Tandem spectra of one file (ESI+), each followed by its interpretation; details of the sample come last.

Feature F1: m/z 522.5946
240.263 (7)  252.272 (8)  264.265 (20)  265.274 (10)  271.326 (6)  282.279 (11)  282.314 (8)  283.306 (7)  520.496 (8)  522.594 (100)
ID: Tentative composition C36H76N+. tR 11.4 min.

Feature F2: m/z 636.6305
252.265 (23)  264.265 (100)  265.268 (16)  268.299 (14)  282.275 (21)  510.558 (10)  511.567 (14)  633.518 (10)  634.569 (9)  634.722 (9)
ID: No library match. No formula scored well. tR 12.3 min.

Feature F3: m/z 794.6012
184.072 (100)[C5H15NO4P+]  185.073 (11)  605.554 (5)  606.556 (11)  607.553 (6)  651.530 (6)  734.581 (6)[C44H81NO5P+ (C2H4O2 lost)]  735.529 (7)[C43H76O7P+ (C3H9N lost)]  737.447 (6)  794.601 (7)[C46H85NO7P+ precursor]
ID: Ion C46H85NO7P+, likely [M+H]+ of C46H84NO7P; structure open. Likely class: Glycerophospholipids. tR 13.2 min.

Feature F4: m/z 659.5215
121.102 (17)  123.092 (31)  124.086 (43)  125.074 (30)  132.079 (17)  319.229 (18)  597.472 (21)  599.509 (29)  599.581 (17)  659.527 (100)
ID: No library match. No formula scored well. By mass alone: 123.092 C7H11N2+. tR 11.6 min.

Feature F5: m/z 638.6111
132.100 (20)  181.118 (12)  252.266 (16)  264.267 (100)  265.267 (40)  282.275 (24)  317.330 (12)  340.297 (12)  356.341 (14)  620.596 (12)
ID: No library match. No formula scored well. tR 12.1 min.

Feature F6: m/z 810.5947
146.981 (15)  184.071 (100)[C9H12O4+•]  207.996 (37)  337.270 (14)[C21H37O3+]  339.291 (9)  550.525 (14)  627.536 (8)  749.496 (10)  808.584 (20)  810.591 (31)
ID: Tentative composition C46H85NO8P+. Likely class: Glycerophospholipids. tR 13.1 min.

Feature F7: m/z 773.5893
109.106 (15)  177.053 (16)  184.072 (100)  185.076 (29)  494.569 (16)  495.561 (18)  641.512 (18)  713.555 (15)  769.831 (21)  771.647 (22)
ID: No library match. No formula scored well. tR 12.2 min.

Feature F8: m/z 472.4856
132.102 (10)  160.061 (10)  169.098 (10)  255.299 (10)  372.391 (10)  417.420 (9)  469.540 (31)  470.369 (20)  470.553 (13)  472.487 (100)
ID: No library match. No formula scored well. By mass alone: 132.102 C6H14NO2+. tR 11.2 min.

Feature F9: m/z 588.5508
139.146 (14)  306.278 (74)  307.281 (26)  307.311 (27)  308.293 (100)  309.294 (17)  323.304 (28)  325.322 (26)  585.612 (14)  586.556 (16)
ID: Ion C38H71N2O2+, likely [M+H]+ of C38H70N2O2; structure open. The selected precursor is its M+1 isotope peak. tR 11.6 min.

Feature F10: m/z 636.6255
109.100 (7)  111.091 (6)  250.251 (15)[C17H32N+]  252.271 (12)  264.268 (100)[C18H34N+]  264.324 (5)  265.271 (24)  268.303 (6)  282.275 (10)  510.558 (7)[C34H72NO+]
ID: Ion C41H82NO3+, likely [M+H]+ of C41H81NO3; structure open. Likely class: Sphingolipids. tR 12.8 min.

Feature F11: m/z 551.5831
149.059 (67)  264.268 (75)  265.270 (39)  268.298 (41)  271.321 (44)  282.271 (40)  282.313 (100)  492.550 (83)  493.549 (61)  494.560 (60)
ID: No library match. Formula candidates: C36H75N2O+ (55% of fragment height). The first would be C36H74N2O as [M+H]+. Under C36H75N2O+: fragment formulas: 492.550 C34H70N+, 282.313 C19H40N+, 268.298 C18H38N+, 264.268 C18H34N+. tR 12.1 min.

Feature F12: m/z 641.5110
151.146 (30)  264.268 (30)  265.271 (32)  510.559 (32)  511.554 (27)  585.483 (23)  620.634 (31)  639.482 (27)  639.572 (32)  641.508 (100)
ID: Tentative composition C41H69O5+. Some main peaks are unassigned, so the spectrum may be mixed. tR 12.0 min.

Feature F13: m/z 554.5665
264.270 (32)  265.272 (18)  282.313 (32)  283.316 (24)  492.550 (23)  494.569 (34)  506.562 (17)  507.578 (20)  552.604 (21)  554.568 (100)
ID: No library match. No formula scored well. Precursor loses CH4S to 506.562. tR 12.1 min.

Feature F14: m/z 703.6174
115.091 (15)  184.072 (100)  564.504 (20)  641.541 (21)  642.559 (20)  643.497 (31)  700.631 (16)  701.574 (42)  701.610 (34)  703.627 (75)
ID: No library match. No formula scored well. tR 11.6 min.

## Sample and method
Species: Homo sapiens
Acquired on: maXis
Treatment: culture in medium at set pH
Clinical group: cystic fibrosis
Material: cystic fibrosis sputum
Dose: pH 6.5
Dataset: WinCF pH Experiment Dec 2015
